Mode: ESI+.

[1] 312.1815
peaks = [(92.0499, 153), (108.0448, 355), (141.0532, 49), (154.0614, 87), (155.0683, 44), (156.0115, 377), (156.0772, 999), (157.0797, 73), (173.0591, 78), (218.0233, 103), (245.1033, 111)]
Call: Ion formula C16H26NO5+; adduct and structure open. This scan alone may not settle the call. tR 260 s.

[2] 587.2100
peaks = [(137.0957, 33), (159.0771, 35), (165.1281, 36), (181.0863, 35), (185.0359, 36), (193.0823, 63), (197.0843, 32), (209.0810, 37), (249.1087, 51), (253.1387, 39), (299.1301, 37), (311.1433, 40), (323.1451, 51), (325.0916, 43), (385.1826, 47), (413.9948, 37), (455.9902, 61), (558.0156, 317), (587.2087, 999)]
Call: Low-mass fragments fit 165.1281 C11H17O+, 159.0771 C6H11N2O3+. No confident formula. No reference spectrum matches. tR 271 s.

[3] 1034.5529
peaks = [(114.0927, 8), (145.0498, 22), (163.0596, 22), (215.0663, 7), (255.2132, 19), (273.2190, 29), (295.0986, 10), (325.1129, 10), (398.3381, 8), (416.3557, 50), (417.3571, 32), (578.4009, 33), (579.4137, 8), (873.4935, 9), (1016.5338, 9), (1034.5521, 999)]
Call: No confident formula. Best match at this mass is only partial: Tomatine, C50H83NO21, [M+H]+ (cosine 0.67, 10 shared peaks). tR 276 s.

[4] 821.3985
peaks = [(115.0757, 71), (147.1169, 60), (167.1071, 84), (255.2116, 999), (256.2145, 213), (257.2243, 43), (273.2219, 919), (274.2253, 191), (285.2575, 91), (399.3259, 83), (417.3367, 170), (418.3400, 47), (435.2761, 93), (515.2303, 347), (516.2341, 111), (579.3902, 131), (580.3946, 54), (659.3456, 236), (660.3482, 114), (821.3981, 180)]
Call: Likely formula C39H64O16S ([M+H]+, ion C39H65O16S+). Estimated probability 0.82. tR 277 s.
Peak formulas, by exact mass: m/z 115.0757 C6H11O2+ | m/z 147.1169 C11H15+ | m/z 167.1071 C10H15O2+ | m/z 255.2116 C19H27+ | m/z 273.2219 C19H29O+ | m/z 399.3259 C27H43O2+ | m/z 417.3367 C27H45O3+ | m/z 435.2761 C25H39O6+ | m/z 659.3456 C36H51O11+ | m/z 821.3981 precursor

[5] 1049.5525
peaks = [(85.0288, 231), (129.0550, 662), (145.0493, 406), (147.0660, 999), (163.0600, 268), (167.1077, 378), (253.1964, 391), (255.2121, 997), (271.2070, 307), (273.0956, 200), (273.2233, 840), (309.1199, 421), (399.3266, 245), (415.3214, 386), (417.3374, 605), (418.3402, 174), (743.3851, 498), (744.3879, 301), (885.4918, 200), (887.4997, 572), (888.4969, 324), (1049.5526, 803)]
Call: [M+H-H2O]+ of C51H86O23; a weak lead is CC(CCC1(O)OC2CC3C4CCC5CC(OC6OC(CO)C(OC7OC(CO)C(O)C(O)C7OC7OC(C)C(O)C(O)C7O)C(O)C6O)CCC5(C)C4CCC3(C)C2C1C)COC1OC(CO)C(O)C(O)C1O or something close to it. Class: Steroids and steroid derivatives. Estimated probability 0.52. tR 279 s.
Peak formulas, by exact mass: m/z 85.0288 C4H5O2+ | m/z 129.0550 C6H9O3+ | m/z 145.0493 C6H9O4+ | m/z 147.0660 C6H11O4+ | m/z 163.0600 C6H11O5+ | m/z 167.1077 C10H15O2+ | m/z 253.1964 C19H25+ | m/z 255.2121 C19H27+ | m/z 271.2070 C19H27O+ | m/z 273.2233 C19H29O+ | m/z 309.1199 C12H21O9+ | m/z 399.3266 C27H43O2+ | m/z 415.3214 C27H43O3+ | m/z 417.3374 C27H45O3+ | m/z 743.3851 C37H59O15+ | m/z 887.4997 C45H75O17+ | m/z 888.4969 C41H76O20+• | m/z 1049.5526 precursor

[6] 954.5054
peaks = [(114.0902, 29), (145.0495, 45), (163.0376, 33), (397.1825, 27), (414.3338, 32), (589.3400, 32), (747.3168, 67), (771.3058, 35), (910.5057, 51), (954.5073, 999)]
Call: Ion formula C48H76NO18+; adduct and structure open. This scan alone may not settle the call. tR 283 s.

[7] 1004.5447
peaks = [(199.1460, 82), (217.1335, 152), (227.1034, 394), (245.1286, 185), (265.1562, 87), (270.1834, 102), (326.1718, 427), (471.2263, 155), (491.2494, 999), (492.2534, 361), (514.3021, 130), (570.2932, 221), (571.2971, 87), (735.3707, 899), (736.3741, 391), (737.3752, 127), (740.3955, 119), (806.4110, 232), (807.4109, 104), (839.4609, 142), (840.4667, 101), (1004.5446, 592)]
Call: Best ion formula, uncertain: C51H74N9O12+. Estimated probability 0.58. tR 287 s.
Peak formulas, by exact mass: m/z 227.1034 C10H15N2O4+ | m/z 245.1286 C14H17N2O2+ | m/z 265.1562 C14H21N2O3+ | m/z 326.1718 C15H24N3O5+ | m/z 1004.5446 precursor

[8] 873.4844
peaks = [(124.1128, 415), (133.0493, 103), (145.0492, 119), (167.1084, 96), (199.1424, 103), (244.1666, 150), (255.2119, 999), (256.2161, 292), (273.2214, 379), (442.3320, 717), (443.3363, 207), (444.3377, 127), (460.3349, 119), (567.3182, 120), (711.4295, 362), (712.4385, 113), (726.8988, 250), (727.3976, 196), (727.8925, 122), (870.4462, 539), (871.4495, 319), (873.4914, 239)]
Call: [M+H]+ of C44H72O17; a weak lead is CC1CCC2(OC1)OC1CC3C4CCC5CC(OC6OC(CO)C(O)C(O)C6OC6OC(CO)C(OC7OCC(O)C(O)C7O)C(O)C6O)CCC5(C)C4CCC3(C)C1C2C or something close to it. tR 287 s.

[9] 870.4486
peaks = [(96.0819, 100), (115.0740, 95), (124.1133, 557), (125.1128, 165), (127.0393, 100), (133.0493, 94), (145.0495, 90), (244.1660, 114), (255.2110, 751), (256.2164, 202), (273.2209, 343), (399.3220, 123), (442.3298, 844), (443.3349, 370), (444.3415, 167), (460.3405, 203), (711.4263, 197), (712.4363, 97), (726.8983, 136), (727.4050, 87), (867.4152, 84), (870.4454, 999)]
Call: Low-mass fragments fit 127.0393 C6H7O3+, 124.1133 C8H14N+. No confident formula. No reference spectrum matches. tR 288 s.

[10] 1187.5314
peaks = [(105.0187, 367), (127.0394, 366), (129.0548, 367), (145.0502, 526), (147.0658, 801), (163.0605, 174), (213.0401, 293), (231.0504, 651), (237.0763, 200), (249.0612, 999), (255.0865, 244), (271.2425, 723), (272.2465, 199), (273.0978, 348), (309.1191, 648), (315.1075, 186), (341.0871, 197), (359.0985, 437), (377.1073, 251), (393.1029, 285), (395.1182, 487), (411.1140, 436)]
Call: Best ion formula, uncertain: C53H87O29+. Another ion of the same compound would help confirm this. Estimated probability 0.53. tR 290 s.
Peak formulas, by exact mass: m/z 105.0187 C3H5O4+ | m/z 127.0394 C6H7O3+ | m/z 129.0548 C6H9O3+ | m/z 145.0502 C6H9O4+ | m/z 147.0658 C6H11O4+ | m/z 163.0605 C6H11O5+ | m/z 213.0401 C9H9O6+ | m/z 231.0504 C9H11O7+ | m/z 237.0763 C12H13O5+ | m/z 249.0612 C9H13O8+ | m/z 255.0865 C12H15O6+ | m/z 271.2425 C20H31+ | m/z 273.0978 C12H17O7+ | m/z 309.1191 C12H21O9+ | m/z 315.1075 C14H19O8+ | m/z 341.0871 C15H17O9+ | m/z 359.0985 C15H19O10+ | m/z 393.1029 C15H21O12+ | m/z 411.1140 C15H23O13+

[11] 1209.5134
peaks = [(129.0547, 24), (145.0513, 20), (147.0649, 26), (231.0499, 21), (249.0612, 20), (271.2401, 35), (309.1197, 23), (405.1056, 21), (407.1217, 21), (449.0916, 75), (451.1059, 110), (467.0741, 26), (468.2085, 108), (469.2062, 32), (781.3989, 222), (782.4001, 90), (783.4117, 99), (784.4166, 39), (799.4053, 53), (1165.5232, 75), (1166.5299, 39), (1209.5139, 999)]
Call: Mass differences fit CO2 to 1165.5232. No confident formula. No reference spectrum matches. tR 290 s.

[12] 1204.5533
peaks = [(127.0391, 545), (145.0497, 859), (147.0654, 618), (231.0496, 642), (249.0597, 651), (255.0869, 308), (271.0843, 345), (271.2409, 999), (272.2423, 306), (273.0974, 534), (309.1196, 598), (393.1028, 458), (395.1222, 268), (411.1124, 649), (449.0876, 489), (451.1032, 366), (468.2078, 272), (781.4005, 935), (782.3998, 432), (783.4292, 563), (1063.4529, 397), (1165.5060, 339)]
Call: No confident formula. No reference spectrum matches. tR 292 s.

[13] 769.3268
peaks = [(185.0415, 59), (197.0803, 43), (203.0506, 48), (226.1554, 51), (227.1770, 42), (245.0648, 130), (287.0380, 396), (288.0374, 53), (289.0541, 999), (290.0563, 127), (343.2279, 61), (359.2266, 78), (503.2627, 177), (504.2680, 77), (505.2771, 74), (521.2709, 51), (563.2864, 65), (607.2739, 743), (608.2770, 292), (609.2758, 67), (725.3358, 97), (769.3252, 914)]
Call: Likely formula C35H54O17 ([M+Na]+, ion C35H54NaO17+). Estimated probability 0.89. tR 293 s.
Peak formulas, by exact mass: m/z 245.0648 C8H14NaO7+ | m/z 287.0380 C9H12NaO9+ | m/z 289.0541 C9H14NaO9+ | m/z 343.2279 C22H31O3+ | m/z 503.2627 C26H40NaO8+ | m/z 505.2771 C26H42NaO8+ | m/z 607.2739 C29H44NaO12+ | m/z 725.3358 C34H54NaO15+ (loss of CO2) | m/z 769.3252 precursor

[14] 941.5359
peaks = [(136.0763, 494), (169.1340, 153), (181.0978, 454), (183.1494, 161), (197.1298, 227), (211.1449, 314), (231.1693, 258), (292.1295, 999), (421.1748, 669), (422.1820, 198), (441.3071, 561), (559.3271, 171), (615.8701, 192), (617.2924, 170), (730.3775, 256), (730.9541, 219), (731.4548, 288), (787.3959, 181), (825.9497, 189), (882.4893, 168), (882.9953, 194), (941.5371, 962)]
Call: Low-mass fragments fit 136.0763 C8H10NO+. No confident formula. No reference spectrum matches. tR 296 s.

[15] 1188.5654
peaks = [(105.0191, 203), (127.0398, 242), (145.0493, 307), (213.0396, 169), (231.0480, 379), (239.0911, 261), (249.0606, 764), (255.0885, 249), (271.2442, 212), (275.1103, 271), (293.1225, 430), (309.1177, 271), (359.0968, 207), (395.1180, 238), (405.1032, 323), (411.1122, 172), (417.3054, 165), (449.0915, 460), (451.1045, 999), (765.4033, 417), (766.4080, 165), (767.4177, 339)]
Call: Best ion formula, uncertain: C53H90NO28+. Class: Prenol lipids. Estimated probability 0.54. tR 304 s.
Peak formulas, by exact mass: m/z 105.0191 C3H5O4+ | m/z 127.0398 C6H7O3+ | m/z 145.0493 C6H9O4+ | m/z 213.0396 C9H9O6+ | m/z 249.0606 C9H13O8+ | m/z 255.0885 C12H15O6+ | m/z 271.2442 C20H31+ | m/z 293.1225 C22H15N+• | m/z 359.0968 C25H13NO2+• | m/z 395.1180 C25H17NO4+• | m/z 405.1032 C16H21O12+ | m/z 411.1122 C25H17NO5+• | m/z 417.3054 C29H39NO+• | m/z 449.0915 C27H15NO6+• | m/z 451.1045 C24H19O9+

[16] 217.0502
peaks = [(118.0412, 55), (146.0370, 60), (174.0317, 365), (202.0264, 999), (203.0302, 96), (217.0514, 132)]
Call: Likely Bergapten, COc1c2ccoc2cc2oc(=O)ccc12 or a close isomer (C12H8O4, [M+H]+). Class: Coumarins and derivatives. Estimated probability 0.75. tR 310 s.
Ranked candidates for C12H8O4 [M+H]+: Bergapten, COc1c2ccoc2cc2oc(=O)ccc12 0.46 | methoxsalen, COc1c2occc2cc2ccc(=O)oc12 0.06 | 4-methoxyfuro[2,3-f]chromen-7-one, COc1cc2oc(=O)ccc2c2occc12 0.06 | other 0.42
Peak formulas, by exact mass: m/z 174.0317 C10H6O3+• | m/z 202.0264 C11H6O4+• | m/z 217.0514 precursor

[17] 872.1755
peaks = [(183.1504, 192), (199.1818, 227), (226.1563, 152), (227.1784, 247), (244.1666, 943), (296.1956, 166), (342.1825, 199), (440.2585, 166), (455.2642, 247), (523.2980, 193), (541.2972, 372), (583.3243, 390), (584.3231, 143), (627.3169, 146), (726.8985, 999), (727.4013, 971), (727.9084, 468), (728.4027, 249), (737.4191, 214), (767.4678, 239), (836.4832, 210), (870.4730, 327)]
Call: No confident formula. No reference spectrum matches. tR 312 s.

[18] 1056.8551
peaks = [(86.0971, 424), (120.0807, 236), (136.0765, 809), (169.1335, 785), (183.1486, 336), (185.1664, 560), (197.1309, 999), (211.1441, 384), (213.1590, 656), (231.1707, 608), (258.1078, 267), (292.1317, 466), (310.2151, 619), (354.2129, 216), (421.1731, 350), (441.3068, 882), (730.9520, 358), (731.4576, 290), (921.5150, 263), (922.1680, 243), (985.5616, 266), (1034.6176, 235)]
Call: Low-mass fragments fit 136.0765 C8H10NO+, 120.0807 C8H10N+, 86.0971 C5H12N+. No confident formula. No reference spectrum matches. tR 316 s.

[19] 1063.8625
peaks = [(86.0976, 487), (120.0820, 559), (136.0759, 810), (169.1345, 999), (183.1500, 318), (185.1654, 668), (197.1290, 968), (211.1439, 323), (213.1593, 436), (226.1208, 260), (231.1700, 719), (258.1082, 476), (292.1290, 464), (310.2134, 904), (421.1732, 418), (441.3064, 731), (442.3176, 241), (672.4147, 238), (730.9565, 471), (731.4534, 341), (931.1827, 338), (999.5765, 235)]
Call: Low-mass fragments fit 169.1345 C9H17N2O+, 120.0820 C8H10N+. No confident formula. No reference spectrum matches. tR 318 s.

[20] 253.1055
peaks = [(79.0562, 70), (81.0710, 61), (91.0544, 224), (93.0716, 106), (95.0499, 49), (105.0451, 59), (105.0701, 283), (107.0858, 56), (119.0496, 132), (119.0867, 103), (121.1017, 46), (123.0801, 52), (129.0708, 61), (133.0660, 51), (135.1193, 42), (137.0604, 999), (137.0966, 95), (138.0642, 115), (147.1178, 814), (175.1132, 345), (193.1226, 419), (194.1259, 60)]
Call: Low-mass fragments fit 137.0966 C9H13O+, 129.0708 C10H9+, 107.0858 C8H11+, 105.0701 C8H9+, 105.0451 C6H5N2+, 91.0544 C7H7+. No confident formula. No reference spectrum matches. tR 354 s.

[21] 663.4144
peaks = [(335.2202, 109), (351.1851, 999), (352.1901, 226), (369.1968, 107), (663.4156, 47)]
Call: Ranked ion formulas (unconfirmed): C36H60N2O7P+ (score 0.08, explains 97%). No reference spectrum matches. tR 359 s.

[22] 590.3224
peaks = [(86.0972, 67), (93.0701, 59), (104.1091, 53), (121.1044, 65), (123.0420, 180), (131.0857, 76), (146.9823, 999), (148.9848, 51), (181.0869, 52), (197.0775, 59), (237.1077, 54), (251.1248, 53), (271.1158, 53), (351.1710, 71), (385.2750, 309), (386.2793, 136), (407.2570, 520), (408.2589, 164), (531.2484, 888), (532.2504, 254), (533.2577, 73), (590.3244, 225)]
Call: Tentatively the lipid LPC 22:6 (C30H50NO7P, [M+Na]+). Estimated probability 0.64. tR 404 s.
Peak formulas, by exact mass: m/z 86.0972 C5H12N+ | m/z 93.0701 C7H9+ | m/z 123.0420 C5H8NaO2+ | m/z 131.0857 C10H11+ | m/z 146.9823 C2H5NaO4P+ | m/z 181.0869 C10H13O3+ | m/z 351.1710 C17H29NaO4P+ | m/z 385.2750 C25H37O3+ | m/z 531.2484 C27H41NaO7P+ (loss of C3H9N) | m/z 590.3244 precursor

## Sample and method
Organism listed for the study: Homo sapiens
Acquired on: maXis
Sample: method: C18 RP-UHPLC, positive polarity, Bruker maXis Impact; extract: ethanol; material: CIAO_food_mix
Data set: CIAO C18-LC-MS/MS Positive Polarity
